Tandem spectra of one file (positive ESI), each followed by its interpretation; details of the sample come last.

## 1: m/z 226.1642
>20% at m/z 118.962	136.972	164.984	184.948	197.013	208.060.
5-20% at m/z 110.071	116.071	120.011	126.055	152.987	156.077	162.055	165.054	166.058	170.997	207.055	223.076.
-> Small ions: 110.071 C5H8N3+. Observed at 88 s.

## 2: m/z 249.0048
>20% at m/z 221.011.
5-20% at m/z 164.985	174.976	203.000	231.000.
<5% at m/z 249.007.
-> Formula candidates: C11H6ClN2O3+ 0.57; C8H9O7S+ 0.16. The first would be C11H5ClN2O3 as [M+H]+. Losses from the precursor: CO to 221.011, CH2O2 to 203.000. Observed at 85 s.

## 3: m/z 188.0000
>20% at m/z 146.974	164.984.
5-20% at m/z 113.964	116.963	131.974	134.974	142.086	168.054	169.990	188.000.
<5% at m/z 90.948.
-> Reads as inorganic or metal-containing ion. Observed at 87 s.

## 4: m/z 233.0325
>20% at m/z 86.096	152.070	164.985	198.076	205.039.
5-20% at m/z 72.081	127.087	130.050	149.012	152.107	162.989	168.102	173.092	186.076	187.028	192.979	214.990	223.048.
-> Probably not a sample metabolite as such: iron adduct ion, FeC5H13N4O3+. Observed at 88 s.

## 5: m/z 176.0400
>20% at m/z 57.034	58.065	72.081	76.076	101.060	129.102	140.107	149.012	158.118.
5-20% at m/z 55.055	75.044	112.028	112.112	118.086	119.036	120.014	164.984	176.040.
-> Not annotated. Observed at 84 s.

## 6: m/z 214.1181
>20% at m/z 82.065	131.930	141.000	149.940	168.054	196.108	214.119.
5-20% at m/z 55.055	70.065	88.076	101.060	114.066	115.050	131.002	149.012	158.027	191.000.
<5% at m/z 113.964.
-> Best ion formula, uncertain: C9H16N3O3+. Observed at 87 s.
Peak assignments: m/z 55.055 C4H7+; m/z 70.065 C4H8N+; m/z 82.065 C5H8N+; m/z 88.076 C4H10NO+; m/z 101.060 C5H9O2+; m/z 114.066 C4H8N3O+; m/z 115.050 C4H7N2O2+; m/z 168.054 C7H8N2O3+•; m/z 196.108 C9H14N3O2+; m/z 214.119 C9H16N3O3+ (precursor)

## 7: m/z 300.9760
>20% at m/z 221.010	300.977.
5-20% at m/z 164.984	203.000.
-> Losses from the precursor: HPO3 to 221.010, H3PO4 to 203.000. Observed at 85 s.

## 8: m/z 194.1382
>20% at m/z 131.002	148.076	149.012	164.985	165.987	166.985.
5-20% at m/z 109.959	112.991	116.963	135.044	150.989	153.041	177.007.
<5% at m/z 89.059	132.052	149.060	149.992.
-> Best ion formula, uncertain: C8H20NO4+. This ion alone may not settle the call. Much of the strong signal is not assigned to this ion. Observed at 86 s.

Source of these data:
Organism or sample type: Pan troglodytes
Mass spectrometer: Q Exactive
Sample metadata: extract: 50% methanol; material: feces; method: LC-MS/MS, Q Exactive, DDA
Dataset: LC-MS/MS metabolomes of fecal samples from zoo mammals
